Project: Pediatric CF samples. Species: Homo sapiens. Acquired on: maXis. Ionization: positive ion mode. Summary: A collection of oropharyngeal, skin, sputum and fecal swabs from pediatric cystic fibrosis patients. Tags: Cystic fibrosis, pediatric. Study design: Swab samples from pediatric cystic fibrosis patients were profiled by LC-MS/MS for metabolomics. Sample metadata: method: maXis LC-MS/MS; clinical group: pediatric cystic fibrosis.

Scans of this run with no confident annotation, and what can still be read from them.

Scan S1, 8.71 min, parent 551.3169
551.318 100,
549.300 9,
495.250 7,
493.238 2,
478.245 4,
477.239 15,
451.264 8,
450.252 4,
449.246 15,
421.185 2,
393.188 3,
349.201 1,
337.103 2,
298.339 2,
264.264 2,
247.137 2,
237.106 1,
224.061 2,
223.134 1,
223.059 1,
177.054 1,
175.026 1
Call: Best ion formula, uncertain: C28H48NaO9+. Another ion of the same compound would help confirm this.

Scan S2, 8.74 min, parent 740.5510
724.513 3,
563.403 3,
557.467 3,
516.799 3,
459.278 3,
430.282 2,
383.390 2,
337.099 10,
330.743 2,
311.280 3,
310.281 28,
309.276 100 C20H37O2+,
300.287 2,
227.194 3,
201.079 3,
177.105 3,
164.917 4,
133.080 10,
126.057 3,
109.101 3,
102.057 2,
89.055 4
Call: Best ion formula, uncertain: C38H78NO12+.

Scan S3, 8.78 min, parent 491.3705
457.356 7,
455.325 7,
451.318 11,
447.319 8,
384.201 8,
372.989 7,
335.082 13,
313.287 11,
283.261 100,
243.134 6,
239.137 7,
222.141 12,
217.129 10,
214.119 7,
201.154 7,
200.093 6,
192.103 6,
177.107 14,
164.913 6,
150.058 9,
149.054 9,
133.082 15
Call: Best ion formula, uncertain: C30H51O5+. Another ion of the same compound would help confirm this.

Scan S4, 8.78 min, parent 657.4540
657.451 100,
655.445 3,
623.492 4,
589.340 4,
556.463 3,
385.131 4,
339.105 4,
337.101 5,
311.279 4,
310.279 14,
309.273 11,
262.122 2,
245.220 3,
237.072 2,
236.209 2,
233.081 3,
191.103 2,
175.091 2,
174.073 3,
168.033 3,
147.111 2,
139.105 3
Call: Ion formula C34H66NaO10+; adduct and structure open. Another ion of the same compound would help confirm this.

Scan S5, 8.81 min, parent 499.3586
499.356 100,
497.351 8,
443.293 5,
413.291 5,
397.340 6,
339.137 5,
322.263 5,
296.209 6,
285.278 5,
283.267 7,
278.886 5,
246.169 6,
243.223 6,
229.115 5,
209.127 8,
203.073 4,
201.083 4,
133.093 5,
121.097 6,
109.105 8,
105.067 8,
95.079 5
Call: Best ion formula, uncertain: C26H52NaO7+. Another ion of the same compound would help confirm this.

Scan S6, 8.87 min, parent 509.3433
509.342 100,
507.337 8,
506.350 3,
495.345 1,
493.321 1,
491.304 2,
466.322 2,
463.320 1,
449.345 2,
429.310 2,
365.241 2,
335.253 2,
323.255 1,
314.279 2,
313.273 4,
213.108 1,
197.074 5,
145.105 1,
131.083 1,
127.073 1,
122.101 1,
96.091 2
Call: Ion formula C27H50NaO7+; adduct and structure open. Another ion of the same compound would help confirm this.

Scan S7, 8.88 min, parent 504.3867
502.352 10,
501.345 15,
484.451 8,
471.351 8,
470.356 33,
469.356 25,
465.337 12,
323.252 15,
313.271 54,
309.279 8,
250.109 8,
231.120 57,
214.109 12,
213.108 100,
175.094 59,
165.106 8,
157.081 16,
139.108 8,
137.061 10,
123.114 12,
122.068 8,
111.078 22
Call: Best ion formula, uncertain: C27H54NO7+. A better scan would help confirm this. Much of the strong signal is not assigned to this ion.

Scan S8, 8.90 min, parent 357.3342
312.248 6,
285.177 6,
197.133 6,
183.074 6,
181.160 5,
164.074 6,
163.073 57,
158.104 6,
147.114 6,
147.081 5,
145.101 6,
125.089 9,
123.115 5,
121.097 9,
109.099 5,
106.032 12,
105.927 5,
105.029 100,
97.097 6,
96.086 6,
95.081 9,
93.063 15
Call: Best ion formula, uncertain: C22H45O3+. A better scan would help confirm this. Much of the strong signal is not assigned to this ion.
